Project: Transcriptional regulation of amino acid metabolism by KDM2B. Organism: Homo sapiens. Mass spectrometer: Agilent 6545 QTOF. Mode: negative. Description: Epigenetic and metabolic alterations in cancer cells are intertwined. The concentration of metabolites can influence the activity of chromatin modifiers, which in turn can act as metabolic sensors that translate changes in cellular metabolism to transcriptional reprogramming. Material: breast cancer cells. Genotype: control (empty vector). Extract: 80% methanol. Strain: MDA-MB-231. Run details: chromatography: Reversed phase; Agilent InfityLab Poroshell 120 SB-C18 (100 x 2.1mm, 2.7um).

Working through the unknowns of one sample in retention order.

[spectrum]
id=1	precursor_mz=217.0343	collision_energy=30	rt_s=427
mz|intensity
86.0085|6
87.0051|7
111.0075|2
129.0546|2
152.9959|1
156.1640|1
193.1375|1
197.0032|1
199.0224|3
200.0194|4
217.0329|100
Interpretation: Losses from the precursor: H2O to 199.0224.

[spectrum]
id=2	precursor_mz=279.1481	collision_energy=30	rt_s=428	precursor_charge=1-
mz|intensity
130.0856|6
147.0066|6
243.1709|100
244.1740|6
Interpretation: Ion formula probably C12H24ClN2O3-. This ion alone may not settle the call.

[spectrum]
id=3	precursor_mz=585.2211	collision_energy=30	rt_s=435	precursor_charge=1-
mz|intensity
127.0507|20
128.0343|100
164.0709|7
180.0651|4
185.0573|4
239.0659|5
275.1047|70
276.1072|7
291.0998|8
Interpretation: Ion C28H33N4O10-, likely [M-H]- of C28H34N4O10; structure open.
Peak formulas, by exact mass: 127.0507 C5H7N2O2-; 128.0343 C5H6NO3-; 164.0709 C9H10NO2-; 180.0651 C9H10NO3-; 239.0659 C10H11N2O5-; 275.1047 C19H15O2-; 291.0998 C19H15O3-

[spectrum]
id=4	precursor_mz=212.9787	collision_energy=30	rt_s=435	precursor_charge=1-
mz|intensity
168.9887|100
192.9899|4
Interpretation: [M-H]- of C4HF7O2, probably PFBA, O=C(O)C(F)(F)C(F)(F)C(F)(F)F. This scan alone may not settle the call.
Peak formulas, by exact mass: 168.9887 C3F7-
Candidates for C4HF7O2 [M-H]-, with the chance of each: 88% PFBA, O=C(O)C(F)(F)C(F)(F)C(F)(F)F; 12% other

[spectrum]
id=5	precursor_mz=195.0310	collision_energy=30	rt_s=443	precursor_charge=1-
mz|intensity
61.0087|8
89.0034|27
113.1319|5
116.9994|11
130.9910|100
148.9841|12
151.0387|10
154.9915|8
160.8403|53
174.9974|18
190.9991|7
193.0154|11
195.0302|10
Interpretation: Losses from the precursor: CO2 to 151.0387.

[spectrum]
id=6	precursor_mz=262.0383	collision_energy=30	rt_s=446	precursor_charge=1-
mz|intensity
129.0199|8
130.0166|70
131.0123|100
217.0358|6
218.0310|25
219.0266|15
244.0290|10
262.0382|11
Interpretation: Likely metal adduct ion.

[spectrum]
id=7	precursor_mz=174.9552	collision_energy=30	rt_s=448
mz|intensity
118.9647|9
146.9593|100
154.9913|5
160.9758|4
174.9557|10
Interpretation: Likely inorganic or metal-containing ion. This scan alone may not settle the call.

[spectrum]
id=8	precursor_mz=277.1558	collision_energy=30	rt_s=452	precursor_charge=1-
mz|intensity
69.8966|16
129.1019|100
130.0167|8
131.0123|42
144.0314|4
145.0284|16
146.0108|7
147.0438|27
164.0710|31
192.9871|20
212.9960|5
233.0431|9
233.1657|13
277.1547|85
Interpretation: [M-H]- of C15H22N2O3; probably H-Ile-Phe, CCC(C)C(N)C(=O)NC(Cc1ccccc1)C(=O)O or a near isomer. Likely class: Carboxylic acids and derivatives.
Peak formulas, by exact mass: 129.1019 C6H13N2O-; 145.0284 C9H5O2-; 147.0438 C9H7O2-; 164.0710 C9H10NO2-; 277.1547 C15H21N2O3- precursor
Candidates for C15H22N2O3 [M-H]-, with the chance of each: 30% H-Leu-Phe-OH, CC(C)CC(N)C(=O)NC(Cc1ccccc1)C(=O)O; 15% H-Ile-Phe, CCC(C)C(N)C(=O)NC(Cc1ccccc1)C(=O)O; 55% other

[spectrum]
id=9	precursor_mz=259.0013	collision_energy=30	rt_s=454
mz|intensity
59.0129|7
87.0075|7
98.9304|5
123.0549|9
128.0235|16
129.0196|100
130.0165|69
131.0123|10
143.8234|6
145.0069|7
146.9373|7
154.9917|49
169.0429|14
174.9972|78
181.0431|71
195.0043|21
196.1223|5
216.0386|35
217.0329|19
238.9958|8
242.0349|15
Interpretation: No annotation.

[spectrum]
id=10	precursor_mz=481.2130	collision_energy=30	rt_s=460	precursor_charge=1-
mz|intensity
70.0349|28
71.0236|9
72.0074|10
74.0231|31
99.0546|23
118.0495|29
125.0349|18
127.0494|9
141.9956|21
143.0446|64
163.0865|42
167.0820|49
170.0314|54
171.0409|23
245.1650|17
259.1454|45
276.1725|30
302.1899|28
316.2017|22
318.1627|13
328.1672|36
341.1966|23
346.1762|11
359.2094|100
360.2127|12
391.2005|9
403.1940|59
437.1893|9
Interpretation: Ion C22H33N4O6S-, likely [M-H]- of C22H34N4O6S; structure open. Likely class: Polypeptides.
Peak formulas, by exact mass: 71.0236 C2H3N2O-; 99.0546 C4H7N2O-; 118.0495 C4H8NO3-; 125.0349 C5H5N2O2-; 127.0494 C5H7N2O2-; 141.9956 C5H4NO2S-; 143.0446 C5H7N2O3-; 163.0865 C9H11N2O-; 167.0820 C8H11N2O2-; 170.0314 C6H6N2O4-•; 259.1454 C12H23N2O2S-; 316.2017 C20H28O3-•; 328.1672 C15H26N3O3S-; 346.1762 C15H28N3O4S-; 403.1940 C20H27N4O5-
Candidates for C22H34N4O6S [M-H]-, with the chance of each: 6% CCC(C)C(NC(=O)C(N)Cc1ccccc1)C(=O)NC(CS)C(=O)NC(C(=O)O)C(C)O (in silico); 5% CC(C)CC(NC(=O)C(N)Cc1ccccc1)C(=O)NC(CS)C(=O)NC(C(=O)O)C(C)O (in silico); 89% other

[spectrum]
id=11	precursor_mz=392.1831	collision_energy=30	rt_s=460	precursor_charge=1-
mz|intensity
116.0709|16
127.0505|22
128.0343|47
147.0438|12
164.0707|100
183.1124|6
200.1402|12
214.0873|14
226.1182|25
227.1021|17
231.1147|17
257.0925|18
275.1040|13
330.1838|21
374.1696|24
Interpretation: [M-H]- of C19H27N3O6; a weak lead is Val-Glu-Phe, CC(C)C(N)C(=O)NC(CCC(=O)O)C(=O)NC(Cc1ccccc1)C(=O)O or something close to it.
Peak formulas, by exact mass: 116.0709 C5H10NO2-; 127.0505 C5H7N2O2-; 128.0343 C5H6NO3-; 147.0438 C9H7O2-; 164.0707 C9H10NO2-; 183.1124 C9H15N2O2-; 226.1182 C10H16N3O3-; 227.1021 C10H15N2O4-; 257.0925 C17H11N3-•; 275.1040 C17H13N3O-•; 374.1696 C19H24N3O5-
Candidates for C19H27N3O6 [M-H]-, with the chance of each: 64% Val-Glu-Phe, CC(C)C(N)C(=O)NC(CCC(=O)O)C(=O)NC(Cc1ccccc1)C(=O)O; 36% other

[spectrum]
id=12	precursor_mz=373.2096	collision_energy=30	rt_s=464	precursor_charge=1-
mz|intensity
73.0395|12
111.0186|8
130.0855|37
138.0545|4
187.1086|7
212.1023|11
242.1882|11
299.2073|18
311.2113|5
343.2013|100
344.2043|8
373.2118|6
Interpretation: Ion C16H29N4O6-, likely [M-H]- of C16H30N4O6; structure open.

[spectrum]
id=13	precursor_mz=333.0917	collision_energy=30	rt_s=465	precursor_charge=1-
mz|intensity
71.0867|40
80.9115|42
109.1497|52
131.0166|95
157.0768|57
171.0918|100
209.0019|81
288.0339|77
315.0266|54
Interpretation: Ion formula probably C16H17N2O4S-. This ion alone may not settle the call.

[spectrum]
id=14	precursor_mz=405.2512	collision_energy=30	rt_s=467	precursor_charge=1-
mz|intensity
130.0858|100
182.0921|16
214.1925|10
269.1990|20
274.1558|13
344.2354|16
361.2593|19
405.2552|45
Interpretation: [M-H]- of C21H34N4O4; a weak lead is Phe-Lys-Ile, CCC(C)C(NC(=O)C(CCCCN)NC(=O)C(N)Cc1ccccc1)C(=O)O or something close to it. Likely class: Polypeptides.
Peak formulas, by exact mass: 130.0858 C6H12NO2-; 182.0921 C8H12N3O2-; 269.1990 C18H25N2-; 274.1558 C17H22O3-•
Candidates for C21H34N4O4 [M-H]-, with the chance of each: 16% Phe-Lys-Ile, CCC(C)C(NC(=O)C(CCCCN)NC(=O)C(N)Cc1ccccc1)C(=O)O; 8% Phe-Lys-Leu, CC(C)CC(NC(=O)C(CCCCN)NC(=O)C(N)Cc1ccccc1)C(=O)O; 76% other

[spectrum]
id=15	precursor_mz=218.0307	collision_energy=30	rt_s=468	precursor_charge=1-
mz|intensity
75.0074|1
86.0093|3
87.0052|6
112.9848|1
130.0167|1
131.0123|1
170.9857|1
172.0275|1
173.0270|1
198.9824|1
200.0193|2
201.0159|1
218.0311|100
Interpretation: Losses from the precursor: H2O to 200.0193.

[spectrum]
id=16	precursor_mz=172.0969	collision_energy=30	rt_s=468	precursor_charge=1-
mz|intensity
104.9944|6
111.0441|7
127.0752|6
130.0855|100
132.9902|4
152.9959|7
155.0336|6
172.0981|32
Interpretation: Losses from the precursor: C2H2O to 130.0855.

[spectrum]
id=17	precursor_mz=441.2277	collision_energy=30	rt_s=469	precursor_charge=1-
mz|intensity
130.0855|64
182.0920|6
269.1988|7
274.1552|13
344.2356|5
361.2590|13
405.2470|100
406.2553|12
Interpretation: Ion C21H34ClN4O4-, likely [M+Cl]- of C21H34N4O4; structure open. Likely class: Polypeptides.
Peak formulas, by exact mass: 130.0855 C6H12NO2-; 182.0920 C8H12N3O2-; 269.1988 C18H25N2-; 274.1552 C14H25ClNO2-; 361.2590 C20H33N4O2-; 405.2470 C21H33N4O4-; 406.2553 C21H34N4O4-•
Candidates for C21H34N4O4 [M+Cl]-, with the chance of each: 21% Phe-Lys-Ile, CCC(C)C(NC(=O)C(CCCCN)NC(=O)C(N)Cc1ccccc1)C(=O)O; 14% Phe-Lys-Leu, CC(C)CC(NC(=O)C(CCCCN)NC(=O)C(N)Cc1ccccc1)C(=O)O; 65% other

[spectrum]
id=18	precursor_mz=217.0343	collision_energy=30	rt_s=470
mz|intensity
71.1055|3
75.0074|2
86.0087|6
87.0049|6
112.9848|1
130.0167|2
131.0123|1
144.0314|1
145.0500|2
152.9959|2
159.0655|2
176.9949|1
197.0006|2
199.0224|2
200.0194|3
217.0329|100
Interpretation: Losses from the precursor: H2O to 199.0224.

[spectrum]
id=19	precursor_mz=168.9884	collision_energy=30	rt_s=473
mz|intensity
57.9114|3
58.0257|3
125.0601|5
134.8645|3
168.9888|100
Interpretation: Likely inorganic or metal-containing ion. This scan alone may not settle the call.
